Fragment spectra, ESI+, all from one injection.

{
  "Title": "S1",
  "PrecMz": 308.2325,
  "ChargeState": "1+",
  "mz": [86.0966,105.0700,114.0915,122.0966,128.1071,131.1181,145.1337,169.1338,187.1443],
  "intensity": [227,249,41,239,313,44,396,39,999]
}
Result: Ranked ion formulas (unconfirmed): C17H30N3O2+, score 0.71. If C17H30N3O2+: fragments: 187.1443 C9H19N2O2+, 145.1337 C7H17N2O+, 131.1181 C6H15N2O+, 128.1071 C7H14NO+, 122.0966 C8H12N+, 114.0915 C6H12NO+, 105.0700 C8H9+, 86.0966 C5H12N+. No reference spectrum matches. Observed at 0.7 min.

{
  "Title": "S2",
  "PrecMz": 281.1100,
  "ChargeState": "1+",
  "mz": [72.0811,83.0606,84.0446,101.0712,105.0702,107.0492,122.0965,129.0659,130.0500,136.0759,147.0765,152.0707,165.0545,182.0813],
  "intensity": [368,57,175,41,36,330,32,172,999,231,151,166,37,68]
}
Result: Fragments with one fitting formula: 147.0765 C5H11N2O3+, 136.0759 C8H10NO+, 130.0500 C5H8NO3+, 129.0659 C5H9N2O2+, 107.0492 C7H7O+, 84.0446 C4H6NO+, 83.0606 C4H7N2+, 72.0811 C4H10N+. Possible markers: 136.0759 (tyrosine immonium), 84.0446 (glutamate or glutamine fragment). No confident formula. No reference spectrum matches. Observed at 0.7 min.

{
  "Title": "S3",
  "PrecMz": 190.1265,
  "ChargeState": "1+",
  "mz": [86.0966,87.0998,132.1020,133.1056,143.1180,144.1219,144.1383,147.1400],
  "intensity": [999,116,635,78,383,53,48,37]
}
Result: Ion C8H17N2O3+, likely [M+H]+ of C8H16N2O3; structure open. Likely class: Carboxylic acids and derivatives. The selected precursor is its M+1 isotope peak. Confidence 0.91. Observed at 0.7 min.

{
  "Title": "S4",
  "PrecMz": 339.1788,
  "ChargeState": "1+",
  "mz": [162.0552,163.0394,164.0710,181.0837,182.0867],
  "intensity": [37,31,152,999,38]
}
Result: Best ion formula, uncertain: C16H28NaO6+. Another ion of the same compound would help confirm this. Confidence 0.66. Observed at 1.1 min.
Annotated peaks: 181.0837 = C8H14NaO3+

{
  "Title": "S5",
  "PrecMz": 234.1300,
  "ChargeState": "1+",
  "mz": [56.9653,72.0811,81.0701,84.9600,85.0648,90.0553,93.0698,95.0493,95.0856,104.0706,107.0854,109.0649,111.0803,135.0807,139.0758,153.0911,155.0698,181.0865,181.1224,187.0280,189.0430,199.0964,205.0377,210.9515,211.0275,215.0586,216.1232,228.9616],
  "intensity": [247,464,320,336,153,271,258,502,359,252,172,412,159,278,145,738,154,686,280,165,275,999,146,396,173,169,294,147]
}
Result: Fragments with one fitting formula: 107.0854 C8H11+, 95.0856 C7H11+, 93.0698 C7H9+, 81.0701 C6H9+, 72.0811 C4H10N+. No confident formula. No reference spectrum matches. Observed at 1.2 min.

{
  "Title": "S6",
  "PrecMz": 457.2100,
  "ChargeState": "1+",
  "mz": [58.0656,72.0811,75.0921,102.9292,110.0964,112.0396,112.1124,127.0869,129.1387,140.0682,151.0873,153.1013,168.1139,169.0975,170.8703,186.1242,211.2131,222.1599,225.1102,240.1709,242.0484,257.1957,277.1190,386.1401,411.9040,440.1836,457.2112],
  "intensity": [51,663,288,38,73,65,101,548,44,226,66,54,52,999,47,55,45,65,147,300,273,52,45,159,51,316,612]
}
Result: Precursor loses NH3 to 440.1836. Ranked ion formulas (unconfirmed): C18H27F2N8O4+, score 0.74; C26H30N2NaO4+, score 0.25. If C18H27F2N8O4+: fragment formulas: 440.1836 C18H24F2N7O4+, 386.1401 C14H18F2N7O4+, 222.1599 C12H20N3O+, 186.1242 C8H16N3O2+, 129.1387 C7H17N2+, 127.0869 C6H11N2O+, 112.1124 C7H14N+, 110.0964 C7H12N+, 75.0921 C3H11N2+, 72.0811 C4H10N+, 58.0656 C3H8N+. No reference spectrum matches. Observed at 1.2 min.

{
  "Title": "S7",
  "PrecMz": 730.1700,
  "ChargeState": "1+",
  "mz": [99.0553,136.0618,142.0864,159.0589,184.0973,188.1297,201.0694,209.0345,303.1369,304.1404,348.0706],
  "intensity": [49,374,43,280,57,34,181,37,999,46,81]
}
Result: [M+H]+ of C23H37N7O14P2S, probably 3'-dephospho-acetyl-coenzyme A, CC(=O)SCCNC(=O)CCNC(=O)C(O)C(C)(C)COP(=O)(O)OP(=O)(O)OCC1OC(n2cnc3c(N)ncnc32)C(O)C1O. Likely class: Fatty Acyls. Confidence 0.72. Observed at 1.3 min.
Structure candidates for C23H37N7O14P2S [M+H]+, most likely first: 72% 3'-dephospho-acetyl-coenzyme A, CC(=O)SCCNC(=O)CCNC(=O)C(O)C(C)(C)COP(=O)(O)OP(=O)(O)OCC1OC(n2cnc3c(N)ncnc32)C(O)C1O | 28% not listed
Annotated peaks: 99.0553 = C4H7N2O+ | 136.0618 = C5H6N5+ protonated adenine | 159.0589 = C6H11N2OS+

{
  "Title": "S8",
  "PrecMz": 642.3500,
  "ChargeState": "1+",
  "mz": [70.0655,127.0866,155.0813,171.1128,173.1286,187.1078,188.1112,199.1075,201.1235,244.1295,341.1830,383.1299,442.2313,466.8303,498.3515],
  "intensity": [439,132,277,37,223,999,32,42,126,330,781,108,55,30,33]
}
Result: Ion C28H48N7O10+, likely [M+H]+ of C28H47N7O10; structure open. Likely class: Polypeptides. Confidence 0.88. Observed at 1.4 min.
Structure candidates for C28H47N7O10 [M+H]+, most likely first: 14% CC(NC(=O)C1CCCN1C(=O)CNC(=O)C1CCCN1C(=O)C(NC(=O)C(NC(=O)C(N)C(C)O)C(C)C)C(C)O)C(=O)O (in silico) | 86% not listed
Annotated peaks: 70.0655 = C4H8N+ | 127.0866 = C6H11N2O+ | 155.0813 = C7H11N2O2+ | 173.1286 = C8H17N2O2+ | 187.1078 = C8H15N2O3+ | 199.1075 = C9H15N2O3+ | 201.1235 = C9H17N2O3+ | 341.1830 = C15H25N4O5+ | 383.1299 = C14H19N6O7+ | 442.2313 = C19H32N5O7+

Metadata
Source: Homo sapiens
MS platform: Q Exactive
Material: vagina
Extract: ethanol-water (9:1)
Method: C18 positive ESI, Q Exactive
Clinical group: healthy
Project: Amerindians UrbanizationGradient
